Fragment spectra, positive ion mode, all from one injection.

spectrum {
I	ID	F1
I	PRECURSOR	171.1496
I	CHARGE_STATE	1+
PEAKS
171.1493 <100> (C9H19N2O+ precursor)
89.0710 <78> (C3H9N2O+ (loss of C6H10))
72.0447 <46> (C3H6NO+ (loss of C6H13N))
83.0856 <30> (C6H11+ from *C1CCCCC1)
55.0548 <28> (C4H7+)
97.1013 <22> (C7H13+ (loss of C2H6N2O))
69.0701 <17> (C5H9+)
111.0441 <12>
125.0958 <12> (C8H13O+ (loss of CH6N2))
139.0390 <11>
107.0855 <11> (C8H11+ (loss of CH8N2O))
93.0699 <8> (C7H9+ (loss of C2H10N2O))
97.0649 <7> (C6H9O+ (loss of C3H10N2))
126.0914 <6> (C7H12NO+ (loss of C2H7N))
81.0700 <6> (C6H9+ (loss of C3H10N2O))
83.0493 <5> (C5H7O+ (loss of C4H12N2))
153.0915 <5>
79.0545 <5> (C6H7+ (loss of C3H12N2O))
}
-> [M+H]+ of C9H18N2O, probably 3-Cyclohexyl-1,1-dimethylurea, CN(C)C(=O)NC1CCCCC1. A better scan would help confirm this. (p = 0.71). It comes off at 0.0 min.
Possible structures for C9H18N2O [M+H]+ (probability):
- 3-Cyclohexyl-1,1-dimethylurea, CN(C)C(=O)NC1CCCCC1 71%
- N,N,4,4,6-pentamethyl-5,6-dihydro-1,3-oxazin-2-amine, CC1CC(C)(C)N=C(N(C)C)O1 4%
- not listed 25%

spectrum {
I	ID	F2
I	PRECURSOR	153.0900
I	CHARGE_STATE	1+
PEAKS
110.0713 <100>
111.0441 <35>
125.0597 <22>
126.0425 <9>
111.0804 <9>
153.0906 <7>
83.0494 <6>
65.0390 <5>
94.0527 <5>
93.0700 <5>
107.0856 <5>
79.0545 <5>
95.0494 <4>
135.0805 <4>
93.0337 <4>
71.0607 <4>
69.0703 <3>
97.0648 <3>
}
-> C9H13O2+; most likely C9H12O2 as [M+H]+. No structure assigned. It comes off at 0.1 min.

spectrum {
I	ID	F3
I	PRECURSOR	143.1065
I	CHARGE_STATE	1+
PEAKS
69.0702 <100> (C5H9+ (loss of C3H6O2))
83.0857 <69> (C6H11+ (loss of C2H4O2))
55.0548 <66> (C4H7+ (loss of C4H8O2))
71.0859 <56> (C5H11+ (loss of C3H4O2))
114.0916 <40>
97.1013 <40> (C7H13+ (loss of CH2O2))
71.0495 <29> (C4H7O+ (loss of C4H8O))
97.0649 <27> (C6H9O+ (loss of C2H6O))
125.0963 <24> (C8H13O+ (loss of H2O))
107.0857 <23> (C8H11+ (loss of 2 H2O))
143.1072 <20> (C8H15O2+ precursor)
83.0494 <18> (C5H7O+ (loss of C3H8O))
57.0704 <17> (C4H9+ (loss of C4H6O2))
85.0650 <14> (C5H9O+ (loss of C3H6O))
81.0701 <13> (C6H9+ (loss of C2H6O2))
79.0545 <12> (C6H7+ (loss of C2H8O2))
69.0338 <12> (C4H5O+ (loss of C4H10O))
125.0598 <11>
}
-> C8H15O2+; most likely C8H14O2 as [M+H]+. No structure assigned. (p = 0.81). It comes off at 0.1 min.
Possible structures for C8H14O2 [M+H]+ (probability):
- CCCC1CCCC(=O)O1 10%
- not listed 90%

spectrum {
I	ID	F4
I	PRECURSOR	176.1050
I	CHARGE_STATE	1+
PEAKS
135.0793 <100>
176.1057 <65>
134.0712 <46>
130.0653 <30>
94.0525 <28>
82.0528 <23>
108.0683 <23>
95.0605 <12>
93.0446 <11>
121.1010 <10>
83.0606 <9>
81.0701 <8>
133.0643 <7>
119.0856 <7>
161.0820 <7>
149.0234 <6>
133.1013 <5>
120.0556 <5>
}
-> Tentative composition C9H15NNaO+. Another ion of the same compound would help confirm this. It comes off at 0.1 min.

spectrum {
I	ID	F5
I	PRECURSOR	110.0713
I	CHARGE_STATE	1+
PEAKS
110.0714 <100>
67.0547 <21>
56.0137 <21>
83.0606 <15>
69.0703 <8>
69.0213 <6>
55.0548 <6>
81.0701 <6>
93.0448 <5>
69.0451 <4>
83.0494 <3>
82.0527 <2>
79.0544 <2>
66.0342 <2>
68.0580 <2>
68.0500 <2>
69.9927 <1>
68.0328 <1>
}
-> C5H8N3+; most likely C5H7N3 as [M+H]+. No structure assigned. It comes off at 0.1 min.

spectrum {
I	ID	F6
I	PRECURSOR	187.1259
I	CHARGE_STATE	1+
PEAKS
88.0218 <100> (C3H6NS+ (loss of C6H13N))
187.1267 <54> (C9H19N2S+ precursor)
83.0858 <29> (C6H11+)
126.0915 <15>
123.0807 <11>
57.0704 <10> (C4H9+)
81.0700 <9> (C6H9+)
95.0855 <8> (C7H11+ (loss of C2H8N2S))
151.0757 <8>
86.0965 <8> (C5H12N+)
55.0549 <7> (C4H7+)
109.0650 <7>
160.8958 <6>
71.0494 <6>
}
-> Tentative composition C9H19N2S+. (p = 0.58). It comes off at 0.2 min.
Possible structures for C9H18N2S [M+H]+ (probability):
- 3-cyclohexyl-1,1-dimethylthiourea, CN(C)C(=S)NC1CCCCC1 49%
- not listed 51%

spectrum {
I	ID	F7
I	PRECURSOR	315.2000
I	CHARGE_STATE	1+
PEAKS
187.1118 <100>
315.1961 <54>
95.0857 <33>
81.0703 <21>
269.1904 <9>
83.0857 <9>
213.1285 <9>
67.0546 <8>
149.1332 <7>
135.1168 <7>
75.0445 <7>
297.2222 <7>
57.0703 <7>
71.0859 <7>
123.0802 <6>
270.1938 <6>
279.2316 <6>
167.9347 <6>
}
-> Small ions: 149.1332 C11H17+, 95.0857 C7H11+, 83.0857 C6H11+, 81.0703 C6H9+, 75.0445 C3H7O2+, 71.0859 C5H11+, 67.0546 C5H7+, 57.0703 C4H9+. No confident formula. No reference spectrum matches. It comes off at 0.3 min.

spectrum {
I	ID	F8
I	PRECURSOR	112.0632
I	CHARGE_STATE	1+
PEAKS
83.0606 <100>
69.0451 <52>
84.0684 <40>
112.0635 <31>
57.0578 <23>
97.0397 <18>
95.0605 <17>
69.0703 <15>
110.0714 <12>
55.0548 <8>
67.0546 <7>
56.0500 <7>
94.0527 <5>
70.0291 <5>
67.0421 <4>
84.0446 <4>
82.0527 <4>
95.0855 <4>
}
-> Precursor loses CO to 84.0684. Small ions: 97.0397 C4H5N2O+, 95.0605 C5H7N2+, 83.0606 C4H7N2+, 69.0451 C3H5N2+, 67.0546 C5H7+, 56.0500 C3H6N+, 55.0548 C4H7+. No confident formula. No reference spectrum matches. It comes off at 0.3 min.

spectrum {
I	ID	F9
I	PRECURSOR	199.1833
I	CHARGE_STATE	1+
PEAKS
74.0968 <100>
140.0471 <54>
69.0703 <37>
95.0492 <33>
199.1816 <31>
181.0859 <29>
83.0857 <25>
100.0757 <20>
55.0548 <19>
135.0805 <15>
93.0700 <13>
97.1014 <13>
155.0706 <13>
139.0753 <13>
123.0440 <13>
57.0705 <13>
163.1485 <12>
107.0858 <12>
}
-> No confident formula. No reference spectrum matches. It comes off at 0.3 min.

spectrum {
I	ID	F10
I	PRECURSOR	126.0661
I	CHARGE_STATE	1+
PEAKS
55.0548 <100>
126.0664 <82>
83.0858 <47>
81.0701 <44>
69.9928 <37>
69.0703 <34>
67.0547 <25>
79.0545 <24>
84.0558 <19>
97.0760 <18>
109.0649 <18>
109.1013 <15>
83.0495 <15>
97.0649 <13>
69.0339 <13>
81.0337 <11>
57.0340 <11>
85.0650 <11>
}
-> Composition C5H8N3O+; not identified further. A better scan would help confirm this. It comes off at 0.4 min.

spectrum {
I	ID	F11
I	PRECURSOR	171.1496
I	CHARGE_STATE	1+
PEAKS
171.1495 <100> (C9H19N2O+ precursor)
89.0711 <82> (C3H9N2O+ (loss of C6H10))
72.0448 <54> (C3H6NO+ (loss of C6H13N))
83.0857 <36> (C6H11+ (loss of C3H8N2O))
55.0548 <30> (C4H7+)
97.1013 <26> (C7H13+ (loss of C2H6N2O))
69.0703 <17> (C5H9+)
139.0390 <17>
107.0856 <15> (C8H11+ (loss of CH8N2O))
111.0444 <11>
125.0960 <11> (C8H13O+ (loss of CH6N2))
81.0702 <10> (C6H9+ (loss of C3H10N2O))
97.0650 <9> (C6H9O+ (loss of C3H10N2))
93.0700 <7> (C7H9+ (loss of C2H10N2O))
79.0546 <7> (C6H7+ (loss of C3H12N2O))
111.0805 <7> (C7H11O+ (loss of C2H8N2))
83.0494 <6> (C5H7O+ (loss of C4H12N2))
67.0546 <6> (C5H7+)
}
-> C9H19N2O+; most likely C9H18N2O as [M+H]+. No structure assigned. A better scan would help confirm this. (p = 0.91). It comes off at 0.4 min.
Possible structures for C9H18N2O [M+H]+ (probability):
- 3-Cyclohexyl-1,1-dimethylurea, CN(C)C(=O)NC1CCCCC1 45%
- not listed 55%

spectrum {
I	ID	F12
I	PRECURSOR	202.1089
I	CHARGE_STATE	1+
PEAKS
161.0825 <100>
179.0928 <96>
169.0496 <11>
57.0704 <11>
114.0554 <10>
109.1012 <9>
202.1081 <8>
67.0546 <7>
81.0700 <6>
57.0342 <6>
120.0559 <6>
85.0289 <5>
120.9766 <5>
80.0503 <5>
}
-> Composition C10H12N5+; not identified further. Some main peaks are unassigned, so the spectrum may be mixed. It comes off at 0.4 min.

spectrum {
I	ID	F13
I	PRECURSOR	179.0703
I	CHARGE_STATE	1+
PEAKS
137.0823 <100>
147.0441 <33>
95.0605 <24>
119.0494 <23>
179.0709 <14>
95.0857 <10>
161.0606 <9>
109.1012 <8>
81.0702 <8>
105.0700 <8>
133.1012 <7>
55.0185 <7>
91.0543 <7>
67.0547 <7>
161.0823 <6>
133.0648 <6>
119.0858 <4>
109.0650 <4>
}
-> Composition C10H11O3+; not identified further. Some main peaks are unassigned, so the spectrum may be mixed. It comes off at 0.4 min.

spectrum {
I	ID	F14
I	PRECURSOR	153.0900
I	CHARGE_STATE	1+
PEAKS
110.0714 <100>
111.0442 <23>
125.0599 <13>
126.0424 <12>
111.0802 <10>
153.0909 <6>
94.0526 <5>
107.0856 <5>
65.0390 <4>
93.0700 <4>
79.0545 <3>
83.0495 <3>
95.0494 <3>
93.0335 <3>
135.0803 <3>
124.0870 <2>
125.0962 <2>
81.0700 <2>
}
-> C9H13O2+; most likely C9H12O2 as [M+H]+. No structure assigned. It comes off at 0.4 min.

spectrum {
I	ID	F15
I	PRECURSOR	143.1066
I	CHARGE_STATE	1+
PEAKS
69.0703 <100> (C5H9+ (loss of C3H6O2))
55.0548 <69> (C4H7+ (loss of C4H8O2))
83.0857 <66> (C6H11+ (loss of C2H4O2))
71.0859 <53> (C5H11+ (loss of C3H4O2))
114.0914 <35>
97.1013 <35> (C7H13+ (loss of CH2O2))
97.0649 <32> (C6H9O+ (loss of C2H6O))
71.0496 <32> (C4H7O+ (loss of C4H8O))
57.0705 <21> (C4H9+ (loss of C4H6O2))
143.1073 <19> (C8H15O2+ precursor)
81.0703 <19> (C6H9+ (loss of C2H6O2))
107.0856 <18> (C8H11+ (loss of 2 H2O))
85.0650 <18> (C5H9O+ (loss of C3H6O))
83.0495 <18> (C5H7O+ (loss of C3H8O))
125.0962 <18> (C8H13O+ (loss of H2O))
69.0339 <17> (C4H5O+ (loss of C4H10O))
73.0288 <13> (C3H5O2+ (loss of C5H10))
79.0546 <12> (C6H7+ (loss of C2H8O2))
}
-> C8H15O2+; most likely C8H14O2 as [M+H]+. No structure assigned. (p = 0.81). It comes off at 0.4 min.
Possible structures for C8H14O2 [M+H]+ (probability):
- CCCC1CCCC(=O)O1 10%
- not listed 90%

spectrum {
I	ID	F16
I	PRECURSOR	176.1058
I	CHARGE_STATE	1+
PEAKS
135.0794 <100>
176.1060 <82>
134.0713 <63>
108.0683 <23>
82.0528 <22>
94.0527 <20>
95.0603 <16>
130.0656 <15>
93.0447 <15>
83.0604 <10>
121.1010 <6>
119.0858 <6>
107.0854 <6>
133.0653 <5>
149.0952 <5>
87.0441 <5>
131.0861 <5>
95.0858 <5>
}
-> Tentative composition C11H14NO+. Another ion of the same compound would help confirm this. It comes off at 0.5 min.

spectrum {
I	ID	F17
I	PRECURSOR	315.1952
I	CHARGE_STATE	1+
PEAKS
187.1116 <100> (C13H15O+)
315.1951 <61> (C20H27O3+ precursor)
81.0698 <13> (C6H9+)
95.0854 <12> (C7H11+)
135.1167 <10>
57.0704 <9> (C4H9+)
71.0857 <9> (C5H11+)
121.1006 <7>
69.0704 <7> (C5H9+)
187.1642 <7>
97.1021 <6> (C7H13+)
}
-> Tentatively CC(C)c1ccc2c(c1)C(=O)CC1C(C)(C(=O)O)CCCC21C (C20H26O3, [M+H]+). Class: Prenol lipids. (p = 0.59). It comes off at 0.5 min.
Possible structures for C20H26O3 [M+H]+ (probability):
- CC(C)c1ccc2c(c1)C(=O)CC1C(C)(C(=O)O)CCCC21C 59%
- CC(C)c1ccc2c(c1)C(=O)CC1C(C)(OC=O)CCCC21C 11%
- CCC1(CC=C2CCCc3cc(OC)ccc32)C(=O)CCC1O 8%
- COC(=O)C1(C)CCCC2(C)c3cc(C(C)=O)ccc3CCC12 6%
- not listed 16%

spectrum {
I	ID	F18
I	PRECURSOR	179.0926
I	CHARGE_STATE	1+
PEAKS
137.0823 <100> (C6H9N4+ (loss of C2H2O))
147.0442 <27>
95.0605 <25> (C5H7N2+ (loss of C3H4N2O))
119.0494 <18>
179.0928 <16> (C8H11N4O+ precursor)
109.1013 <9>
161.0600 <8>
81.0700 <8> (C6H9+ (loss of C2H2N4O))
95.0856 <8>
105.0697 <7>
55.0184 <7> (C3H3O+)
91.0541 <6>
123.1167 <6>
133.1012 <6>
161.0827 <4>
120.0558 <3>
133.0651 <3>
137.0600 <3>
}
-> C8H11N4O+; most likely C8H10N4O as [M+H]+. No structure assigned. A better scan would help confirm this. (p = 0.76). It comes off at 0.5 min.

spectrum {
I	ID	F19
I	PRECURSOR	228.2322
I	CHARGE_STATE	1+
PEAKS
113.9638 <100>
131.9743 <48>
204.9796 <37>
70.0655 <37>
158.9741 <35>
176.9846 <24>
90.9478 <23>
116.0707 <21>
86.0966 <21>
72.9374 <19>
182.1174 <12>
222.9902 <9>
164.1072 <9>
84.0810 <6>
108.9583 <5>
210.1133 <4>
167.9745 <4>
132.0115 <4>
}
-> Composition C14H30NO+; not identified further. A better scan would help confirm this. Some main peaks are unassigned, so the spectrum may be mixed. It comes off at 0.5 min.

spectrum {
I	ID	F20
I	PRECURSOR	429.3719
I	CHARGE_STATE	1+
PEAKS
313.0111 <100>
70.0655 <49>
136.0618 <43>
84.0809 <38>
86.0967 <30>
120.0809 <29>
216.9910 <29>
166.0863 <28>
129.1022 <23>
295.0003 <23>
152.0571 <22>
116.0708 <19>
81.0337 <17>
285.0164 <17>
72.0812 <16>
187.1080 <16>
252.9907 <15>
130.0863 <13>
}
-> Small ions: 120.0809 C8H10N+, 116.0708 C5H10NO2+, 86.0967 C5H12N+, 84.0809 C5H10N+, 72.0812 C4H10N+, 70.0655 C4H8N+. Often a marker: 120.0809 (phenylalanine immonium), 86.0967 (leucine or isoleucine immonium), 84.0809 (lysine or pipecolate immonium); isomers are possible. No confident formula. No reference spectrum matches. It comes off at 0.5 min.

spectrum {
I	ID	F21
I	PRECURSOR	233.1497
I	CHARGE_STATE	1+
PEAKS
74.0604 <100> (C3H8NO+)
132.1020 <30> (C6H14NO2+)
86.0966 <26> (C5H12N+)
187.1442 <20> (C9H19N2O2+ (loss of CH2O2))
233.1497 <12> (C10H21N2O4+ precursor)
56.0500 <8> (C3H6N+)
215.1393 <5> (C10H19N2O3+ (loss of H2O))
101.0711 <4> (C4H9N2O+)
87.0999 <4>
58.0656 <3>
84.0446 <3>
169.1336 <3>
72.0811 <2>
}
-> C10H21N2O4+; most likely C10H20N2O4 as [M+H]+. No structure assigned. Class: Carboxylic acids and derivatives. (p = 0.99). It comes off at 0.5 min.
Possible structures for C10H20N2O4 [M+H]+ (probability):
- Threonylleucine, CC(C)CC(NC(=O)C(N)C(C)O)C(=O)O 30%
- Thr-Ile, CCC(C)C(NC(=O)C(N)C(C)O)C(=O)O 10%
- not listed 60%

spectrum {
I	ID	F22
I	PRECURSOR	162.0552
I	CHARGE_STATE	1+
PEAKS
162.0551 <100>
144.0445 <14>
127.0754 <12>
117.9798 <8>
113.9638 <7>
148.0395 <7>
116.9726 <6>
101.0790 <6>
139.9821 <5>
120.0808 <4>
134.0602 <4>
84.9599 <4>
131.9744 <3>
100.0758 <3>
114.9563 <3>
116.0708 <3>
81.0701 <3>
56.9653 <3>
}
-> Tentative composition C9H8NO2+. It comes off at 0.5 min.

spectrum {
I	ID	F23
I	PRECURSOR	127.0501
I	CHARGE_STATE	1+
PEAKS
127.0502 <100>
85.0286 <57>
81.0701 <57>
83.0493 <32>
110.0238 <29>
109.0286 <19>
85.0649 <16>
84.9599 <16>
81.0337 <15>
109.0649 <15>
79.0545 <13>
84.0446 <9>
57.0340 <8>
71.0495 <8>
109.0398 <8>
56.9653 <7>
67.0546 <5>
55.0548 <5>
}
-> C5H7N2O2+; most likely C5H6N2O2 as [M+H]+. No structure assigned. It comes off at 0.6 min.

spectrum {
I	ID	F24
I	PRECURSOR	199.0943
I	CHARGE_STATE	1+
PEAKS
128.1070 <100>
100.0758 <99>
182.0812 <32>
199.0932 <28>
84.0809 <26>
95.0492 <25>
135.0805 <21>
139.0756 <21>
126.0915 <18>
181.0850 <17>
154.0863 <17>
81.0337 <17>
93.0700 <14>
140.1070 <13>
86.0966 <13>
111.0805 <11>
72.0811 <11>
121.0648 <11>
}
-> Precursor loses H2O to 181.0850. No confident formula. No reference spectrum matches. It comes off at 0.6 min.

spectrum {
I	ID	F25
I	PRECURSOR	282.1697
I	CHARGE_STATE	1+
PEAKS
282.1697 <100> (C15H24NO4+ precursor)
182.1178 <35> (C10H16NO2+)
101.0598 <11> (C5H9O2+)
55.0548 <6> (C4H7+)
136.0758 <5> (C8H10NO+)
72.0811 <3> (C4H10N+)
83.0493 <3> (C5H7O+)
120.0809 <1> (C8H10N+)
183.1217 <1>
195.1131 <1>
206.1177 <1>
59.0496 <1>
106.0649 <1>
182.0845 <1>
121.0894 <1>
137.0794 <1>
84.0810 <1>
}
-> C15H24NO4+; most likely C15H23NO4 as [M+H]+. No structure assigned. A better scan would help confirm this. (p = 0.76). It comes off at 0.6 min.

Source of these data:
Species: Homo sapiens
MS platform: Q Exactive
Method: C18 positive ESI, Q Exactive
Extract: ethanol-water (9:1)
Material: feces
Clinical group: healthy
Dataset: Amerindians UrbanizationGradient
Keywords: feces, urine, skin, urban
Accession: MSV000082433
